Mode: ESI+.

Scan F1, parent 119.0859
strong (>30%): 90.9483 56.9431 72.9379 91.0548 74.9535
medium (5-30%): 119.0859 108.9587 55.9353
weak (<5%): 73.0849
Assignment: Composition C9H11+; not identified further. May be an in-source fragment. Some main peaks are unassigned, so the spectrum may be mixed. Elutes at 1.3 min.

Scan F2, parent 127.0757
strong (>30%): 81.0706 [C6H9+] 109.1017 67.0551 [C5H7+] 90.9410 85.0655 [C5H9O+] 109.0654 [C7H9O+] 108.9515
medium (5-30%): 72.9380 90.9483 127.0758 [precursor] 67.9357 57.0345 [C3H5O+] 71.0500 [C4H7O+] 57.0708 [C4H9+] 85.9461 69.0707 [C5H9+] 79.0550 [C6H7+] 83.0498 [C5H7O+] 89.9405 99.0810 [C6H11O+] 99.0039 90.9039 109.0289 107.9506 55.0552 [C4H7+] 82.0660 72.9308 81.0342 [C5H5O+]
Assignment: C7H11O2+; most likely C7H10O2 as [M+H]+. No structure assigned. Confidence 0.90. Elutes at 1.3 min.

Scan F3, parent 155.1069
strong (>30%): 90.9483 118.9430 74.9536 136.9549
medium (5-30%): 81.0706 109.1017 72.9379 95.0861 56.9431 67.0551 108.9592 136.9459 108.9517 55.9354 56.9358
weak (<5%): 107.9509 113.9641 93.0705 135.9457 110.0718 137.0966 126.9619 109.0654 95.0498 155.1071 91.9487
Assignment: C9H15O2+; most likely C9H14O2 as [M+H]+. No structure assigned. Some main peaks are unassigned, so the spectrum may be mixed. Elutes at 1.3 min.

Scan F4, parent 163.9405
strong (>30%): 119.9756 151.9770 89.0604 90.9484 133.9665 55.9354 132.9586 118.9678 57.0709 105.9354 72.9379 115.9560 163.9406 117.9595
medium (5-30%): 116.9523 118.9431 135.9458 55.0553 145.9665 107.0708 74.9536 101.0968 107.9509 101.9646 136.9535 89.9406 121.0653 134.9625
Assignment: Likely inorganic or metal-containing ion. Confidence 0.80. Elutes at 1.3 min.

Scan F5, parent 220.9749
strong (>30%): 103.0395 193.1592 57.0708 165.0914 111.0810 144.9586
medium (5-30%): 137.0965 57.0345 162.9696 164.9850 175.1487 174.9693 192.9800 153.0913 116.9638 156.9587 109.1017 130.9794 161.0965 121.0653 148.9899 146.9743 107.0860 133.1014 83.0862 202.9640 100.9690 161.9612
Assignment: Neutral losses: CO to 192.9800, CH2O2 to 174.9693, CH2O2 + H2O to 156.9587, C2H2O3 to 146.9743. Elutes at 1.3 min.

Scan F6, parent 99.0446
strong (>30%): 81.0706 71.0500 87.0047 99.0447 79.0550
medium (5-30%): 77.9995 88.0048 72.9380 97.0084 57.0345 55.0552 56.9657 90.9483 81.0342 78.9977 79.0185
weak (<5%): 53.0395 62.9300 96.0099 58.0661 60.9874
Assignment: Ion formula probably C5H7O2+. May be an in-source fragment. Elutes at 1.3 min.

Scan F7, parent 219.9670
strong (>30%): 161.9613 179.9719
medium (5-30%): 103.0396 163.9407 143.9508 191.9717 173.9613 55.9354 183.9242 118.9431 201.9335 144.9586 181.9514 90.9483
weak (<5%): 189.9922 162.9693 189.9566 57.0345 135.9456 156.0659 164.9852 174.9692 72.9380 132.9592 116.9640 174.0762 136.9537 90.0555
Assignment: Likely inorganic or metal-containing ion. Confidence 0.80. Elutes at 1.3 min.

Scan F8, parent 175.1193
strong (>30%): 175.1198 [precursor] 129.0745 70.0660 [C4H8N+] 116.0711 [C5H10NO2+] 60.0566
medium (5-30%): 128.0711 158.0929 [C6H12N3O2+] 130.0979 [C5H12N3O+] 126.9560 146.9741 72.0816 [C4H10N+] 129.1022 111.0446 133.9500 156.9765 159.0764 83.0692
weak (<5%): 118.0869 [C5H12NO2+] 115.0596 157.1102 114.0553 [C5H8NO2+] 111.9689 112.9769 82.0661 [C5H8N+] 157.9521 116.9726 112.0878 83.0500
Assignment: C6H15N4O2+; most likely C6H14N4O2 as [M+H]+. No structure assigned. Confidence 0.98. Elutes at 1.3 min.
Chance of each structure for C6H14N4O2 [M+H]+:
Arginine, NC(N)=NCCCC(N)C(=O)O, p=0.49
something else, p=0.51

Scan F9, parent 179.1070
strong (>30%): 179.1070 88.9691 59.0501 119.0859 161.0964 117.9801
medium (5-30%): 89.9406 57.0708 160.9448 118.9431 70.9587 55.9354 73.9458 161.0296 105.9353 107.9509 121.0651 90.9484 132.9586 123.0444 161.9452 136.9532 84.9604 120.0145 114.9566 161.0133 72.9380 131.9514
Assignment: C11H15O2+; most likely C11H14O2 as [M+H]+. No structure assigned. Elutes at 1.3 min.

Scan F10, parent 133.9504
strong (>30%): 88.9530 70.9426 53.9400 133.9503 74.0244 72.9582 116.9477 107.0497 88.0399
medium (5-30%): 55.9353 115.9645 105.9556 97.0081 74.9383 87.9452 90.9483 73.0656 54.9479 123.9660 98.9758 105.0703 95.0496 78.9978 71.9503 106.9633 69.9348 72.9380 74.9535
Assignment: Neutral losses: CO to 105.9556, CH2O2 to 87.9452. Elutes at 1.3 min.

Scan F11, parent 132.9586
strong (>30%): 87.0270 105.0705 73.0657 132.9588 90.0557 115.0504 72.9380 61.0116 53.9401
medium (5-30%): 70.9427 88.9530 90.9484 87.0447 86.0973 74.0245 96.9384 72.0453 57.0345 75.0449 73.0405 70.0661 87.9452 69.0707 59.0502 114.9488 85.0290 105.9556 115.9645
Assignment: Neutral losses: H2O to 114.9488, 2 H2O to 96.9384, C2H2O to 90.9484, C2H4O2 to 72.9380. Elutes at 1.3 min.

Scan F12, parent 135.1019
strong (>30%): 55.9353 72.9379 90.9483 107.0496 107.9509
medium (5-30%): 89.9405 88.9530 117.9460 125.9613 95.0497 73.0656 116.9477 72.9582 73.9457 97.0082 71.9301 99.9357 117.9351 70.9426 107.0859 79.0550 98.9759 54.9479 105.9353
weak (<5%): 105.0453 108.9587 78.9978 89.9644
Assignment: C6H15O3+; most likely C6H14O3 as [M+H]+. No structure assigned. Some main peaks are unassigned, so the spectrum may be mixed. Elutes at 1.3 min.

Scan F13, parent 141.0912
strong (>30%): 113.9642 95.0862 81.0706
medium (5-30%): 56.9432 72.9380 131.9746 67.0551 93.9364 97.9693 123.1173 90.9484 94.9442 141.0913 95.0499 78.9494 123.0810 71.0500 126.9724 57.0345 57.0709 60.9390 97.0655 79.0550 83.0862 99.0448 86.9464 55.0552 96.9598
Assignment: C8H13O2+; most likely C8H12O2 as [M+H]+. No structure assigned. Some main peaks are unassigned, so the spectrum may be mixed. Elutes at 1.3 min.

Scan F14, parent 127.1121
strong (>30%): 81.0706 [C6H9+] 109.1016 [C8H13+] 90.9414 67.0551 [C5H7+] 85.0655 [C5H9O+] 109.0652 108.9514
medium (5-30%): 72.9379 67.9357 71.0500 [C4H7O+] 90.9486 57.0345 [C3H5O+] 85.9461 69.0707 [C5H9+] 79.0550 [C6H7+] 57.0708 [C4H9+] 83.0499 [C5H7O+] 89.9405 99.0039 99.0811 [C6H11O+] 127.1122 [precursor] 90.9039 72.9308 107.9510 55.0551 [C4H7+] 82.0658 81.0343 109.0289
Assignment: C8H15O+; most likely C8H14O as [M+H]+. No structure assigned. Confidence 0.88. Elutes at 1.3 min.

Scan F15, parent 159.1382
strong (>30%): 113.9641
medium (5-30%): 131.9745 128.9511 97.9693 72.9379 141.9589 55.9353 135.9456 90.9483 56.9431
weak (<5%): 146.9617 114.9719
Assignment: C9H19O2+; most likely C9H18O2 as [M+H]+. No structure assigned. Some main peaks are unassigned, so the spectrum may be mixed. Elutes at 1.3 min.

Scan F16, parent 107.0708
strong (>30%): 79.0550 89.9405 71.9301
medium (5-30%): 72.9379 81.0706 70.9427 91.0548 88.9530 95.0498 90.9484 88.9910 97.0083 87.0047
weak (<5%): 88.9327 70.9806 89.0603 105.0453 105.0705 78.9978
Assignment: Ion formula probably C4H11O3+. Another ion of the same compound would help confirm this. Some main peaks are unassigned, so the spectrum may be mixed. Elutes at 1.3 min.

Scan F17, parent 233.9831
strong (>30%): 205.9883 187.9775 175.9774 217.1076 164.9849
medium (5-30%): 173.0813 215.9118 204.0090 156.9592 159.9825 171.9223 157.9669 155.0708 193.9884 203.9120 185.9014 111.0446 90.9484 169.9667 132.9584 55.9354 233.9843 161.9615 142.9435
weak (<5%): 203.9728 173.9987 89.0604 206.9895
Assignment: Likely inorganic or metal-containing ion. Confidence 0.80. Elutes at 1.3 min.

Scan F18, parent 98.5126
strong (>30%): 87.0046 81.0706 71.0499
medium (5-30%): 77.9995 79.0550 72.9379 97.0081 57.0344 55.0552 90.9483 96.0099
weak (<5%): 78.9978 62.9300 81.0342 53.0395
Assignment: Unassigned. Elutes at 1.3 min.

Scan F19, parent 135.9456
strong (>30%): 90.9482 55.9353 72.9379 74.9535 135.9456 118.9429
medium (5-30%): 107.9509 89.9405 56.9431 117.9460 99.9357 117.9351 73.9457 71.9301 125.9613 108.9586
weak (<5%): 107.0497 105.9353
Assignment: Likely inorganic or metal-containing ion. Confidence 0.80. Elutes at 1.3 min.

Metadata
Sample origin: Mus musculus
Acquired on: Q-Exactive
Study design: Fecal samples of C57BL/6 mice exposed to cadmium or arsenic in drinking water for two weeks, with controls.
Sample metadata: medium: drinking water; strain: C57BL/6; method: nanoLC Q-Exactive positive DDA; time: 2 weeks exposure; material: feces
Data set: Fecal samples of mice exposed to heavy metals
